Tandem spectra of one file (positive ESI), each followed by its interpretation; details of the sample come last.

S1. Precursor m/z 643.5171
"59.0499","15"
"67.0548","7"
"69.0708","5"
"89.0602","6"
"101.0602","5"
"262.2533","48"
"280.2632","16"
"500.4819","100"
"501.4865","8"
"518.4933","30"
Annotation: Composition C36H72N2O5P+; not identified further. Eluted at 27.8 min.

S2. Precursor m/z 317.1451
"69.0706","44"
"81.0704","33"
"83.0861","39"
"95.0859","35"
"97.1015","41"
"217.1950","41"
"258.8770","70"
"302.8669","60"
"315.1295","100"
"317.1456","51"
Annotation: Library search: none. Formula: undetermined. Fragments with one fitting formula: 97.1015 C7H13+, 95.0859 C7H11+, 83.0861 C6H11+, 81.0704 C6H9+, 69.0706 C5H9+. Eluted at 27.8 min.

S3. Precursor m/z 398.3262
"57.0707","46" <C4H9+>
"59.0499","95" <C3H7O+>
"69.0705","100" <C5H9+>
"71.0862","41" <C5H11+>
"81.0704","34" <C6H9+>
"95.0858","45" <C7H11+>
"109.1014","40" <C8H13+>
"111.1171","76" <C8H15+>
"121.1014","31" <C9H13+>
"353.2357","75"
Annotation: A weak lead: MG 20:3, C23H40O4, [M+NH4]+. Estimated probability 0.66. Eluted at 27.8 min.

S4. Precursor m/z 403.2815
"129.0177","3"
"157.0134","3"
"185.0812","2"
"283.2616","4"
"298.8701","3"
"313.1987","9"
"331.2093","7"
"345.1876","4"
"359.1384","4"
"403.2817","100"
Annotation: Composition C23H40NaO4+; not identified further. This ion alone may not settle the call. Eluted at 27.8 min.

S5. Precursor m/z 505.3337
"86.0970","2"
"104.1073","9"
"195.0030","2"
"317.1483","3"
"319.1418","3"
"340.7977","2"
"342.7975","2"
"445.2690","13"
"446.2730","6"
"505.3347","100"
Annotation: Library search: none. Formula: undetermined. Fragments with one fitting formula: 104.1073 C5H14NO+, 86.0970 C5H12N+. Commonly read as 104.1073 (choline), 86.0970 (leucine or isoleucine immonium), though other structures fit. Eluted at 27.8 min.

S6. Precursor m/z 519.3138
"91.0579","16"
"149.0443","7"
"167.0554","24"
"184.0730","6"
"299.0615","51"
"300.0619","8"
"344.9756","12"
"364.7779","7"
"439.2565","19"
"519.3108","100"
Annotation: Reads as siloxane background ion. A better scan would help confirm this. Estimated probability 0.93. Eluted at 27.9 min.

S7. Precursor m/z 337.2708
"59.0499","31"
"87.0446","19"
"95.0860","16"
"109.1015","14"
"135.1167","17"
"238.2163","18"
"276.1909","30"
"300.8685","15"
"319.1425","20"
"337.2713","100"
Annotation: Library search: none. Formula: undetermined. Fragments with one fitting formula: 135.1167 C10H15+, 109.1015 C8H13+, 95.0860 C7H11+, 87.0446 C4H7O2+, 59.0499 C3H7O+. Eluted at 27.9 min.

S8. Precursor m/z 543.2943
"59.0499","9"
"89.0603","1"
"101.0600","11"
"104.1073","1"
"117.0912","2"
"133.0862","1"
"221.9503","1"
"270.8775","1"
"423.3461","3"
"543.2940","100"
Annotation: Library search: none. Formula: undetermined. Fragments with one fitting formula: 133.0862 C6H13O3+, 117.0912 C6H13O2+, 104.1073 C5H14NO+, 101.0600 C5H9O2+, 89.0603 C4H9O2+. Eluted at 28.0 min.

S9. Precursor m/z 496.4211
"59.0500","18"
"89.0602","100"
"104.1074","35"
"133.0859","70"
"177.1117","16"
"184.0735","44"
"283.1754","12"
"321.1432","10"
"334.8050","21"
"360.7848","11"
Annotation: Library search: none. Formula: undetermined. Fragments with one fitting formula: 133.0859 C6H13O3+, 104.1074 C5H14NO+, 89.0602 C4H9O2+. Commonly read as 133.0859 (polyethylene glycol unit), 104.1074 (choline), 89.0602 (polyethylene glycol unit), though other structures fit. Eluted at 28.0 min.

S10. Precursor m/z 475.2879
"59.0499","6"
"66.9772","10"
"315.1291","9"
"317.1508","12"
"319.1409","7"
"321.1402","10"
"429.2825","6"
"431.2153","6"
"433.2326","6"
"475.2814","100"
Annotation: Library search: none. Formula: undetermined. Eluted at 28.0 min.

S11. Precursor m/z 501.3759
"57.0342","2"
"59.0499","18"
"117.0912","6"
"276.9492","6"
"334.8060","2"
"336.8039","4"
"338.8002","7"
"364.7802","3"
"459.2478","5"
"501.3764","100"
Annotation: Best ion formula, uncertain: C26H54NaO7+. This ion alone may not settle the call. Eluted at 28.0 min.

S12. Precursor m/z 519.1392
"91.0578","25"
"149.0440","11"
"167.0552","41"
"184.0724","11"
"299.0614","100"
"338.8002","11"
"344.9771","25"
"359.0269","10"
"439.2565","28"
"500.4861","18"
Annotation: Reads as siloxane background ion. Estimated probability 0.95. Eluted at 28.1 min.

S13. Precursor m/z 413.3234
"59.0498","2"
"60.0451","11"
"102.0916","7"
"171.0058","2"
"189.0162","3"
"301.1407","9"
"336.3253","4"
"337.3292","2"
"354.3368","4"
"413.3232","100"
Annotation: Best ion formula, uncertain: C22H46NaO5+. This ion alone may not settle the call. Eluted at 28.1 min.

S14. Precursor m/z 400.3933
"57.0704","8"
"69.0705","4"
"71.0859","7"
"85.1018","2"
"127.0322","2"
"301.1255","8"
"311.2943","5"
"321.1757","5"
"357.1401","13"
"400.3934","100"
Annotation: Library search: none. Formula: undetermined. Fragments with one fitting formula: 85.1018 C6H13+, 71.0859 C5H11+, 69.0705 C5H9+, 57.0704 C4H9+. Eluted at 28.1 min.

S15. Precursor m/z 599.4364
"57.0343","5" <C3H5O+>
"59.0499","100" <C3H7O+>
"89.0602","14" <C4H9O2+>
"90.9769","3"
"101.0602","20" <C5H9O2+>
"115.0761","3"
"117.0914","13" <C6H13O2+>
"139.0153","3"
"369.1751","4"
"371.1765","3"
Annotation: [M+H]+ of C30H62O11; a weak lead is CC(O)COC(C)COC(C)COC(C)COC(C)COCC(C)OCC(C)OCC(C)OCC(C)OCC(C)O or something close to it. Estimated probability 0.52. Eluted at 28.1 min.
Possible structures for C30H62O11 [M+H]+ (probability): 0.30 PPG (10), CC(O)COC(C)COC(C)COC(C)COC(C)COC(C)COC(C)COC(C)COC(C)COC(C)CO | 0.13 CC(O)COC(C)COC(C)COC(C)COC(C)COCC(C)OCC(C)OCC(C)OCC(C)OCC(C)O | 0.57 other

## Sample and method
Organism: Vulcanidas insolatus
Acquired on: Q Exactive
Preparation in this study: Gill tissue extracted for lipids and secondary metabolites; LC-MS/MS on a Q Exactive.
Material: gill tissue
Study: Bathymodiolus comp
Accession: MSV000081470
